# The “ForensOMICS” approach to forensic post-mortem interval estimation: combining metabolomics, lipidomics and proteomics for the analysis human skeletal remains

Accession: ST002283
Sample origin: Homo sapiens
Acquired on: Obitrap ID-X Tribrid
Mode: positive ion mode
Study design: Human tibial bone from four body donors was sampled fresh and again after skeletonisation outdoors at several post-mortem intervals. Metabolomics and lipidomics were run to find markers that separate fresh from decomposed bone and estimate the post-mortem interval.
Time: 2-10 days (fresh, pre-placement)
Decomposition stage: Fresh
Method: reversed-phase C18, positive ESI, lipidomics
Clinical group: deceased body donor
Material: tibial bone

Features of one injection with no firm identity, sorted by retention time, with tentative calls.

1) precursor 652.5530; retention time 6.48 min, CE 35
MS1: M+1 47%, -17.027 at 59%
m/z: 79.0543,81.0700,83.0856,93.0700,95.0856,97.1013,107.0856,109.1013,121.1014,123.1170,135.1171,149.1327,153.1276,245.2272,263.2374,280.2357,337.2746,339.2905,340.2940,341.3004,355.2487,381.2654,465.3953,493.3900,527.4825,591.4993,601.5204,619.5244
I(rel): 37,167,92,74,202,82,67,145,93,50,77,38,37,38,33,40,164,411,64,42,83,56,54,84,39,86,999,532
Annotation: The ion is C39H74NO6+.

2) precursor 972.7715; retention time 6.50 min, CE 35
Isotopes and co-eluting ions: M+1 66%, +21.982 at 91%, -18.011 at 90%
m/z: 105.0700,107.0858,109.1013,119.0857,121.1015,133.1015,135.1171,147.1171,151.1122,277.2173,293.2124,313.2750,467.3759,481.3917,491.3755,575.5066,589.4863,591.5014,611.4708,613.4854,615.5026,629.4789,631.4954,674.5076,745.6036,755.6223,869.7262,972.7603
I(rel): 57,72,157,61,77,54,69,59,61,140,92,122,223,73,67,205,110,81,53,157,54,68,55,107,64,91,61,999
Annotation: By mass alone: 151.1122 C10H15O+, 147.1171 C11H15+, 133.1015 C10H13+, 119.0857 C9H11+, 109.1013 C8H13+, 107.0858 C8H11+, 105.0700 C8H9+.

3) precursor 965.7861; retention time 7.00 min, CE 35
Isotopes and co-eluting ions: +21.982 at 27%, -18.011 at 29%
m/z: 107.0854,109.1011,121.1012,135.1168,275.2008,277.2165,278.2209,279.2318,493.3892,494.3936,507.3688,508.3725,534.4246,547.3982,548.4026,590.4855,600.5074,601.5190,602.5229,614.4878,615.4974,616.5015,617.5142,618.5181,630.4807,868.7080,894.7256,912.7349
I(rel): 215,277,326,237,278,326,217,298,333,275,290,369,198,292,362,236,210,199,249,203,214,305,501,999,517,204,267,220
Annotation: By mass alone: 109.1011 C8H13+, 107.0854 C8H11+.
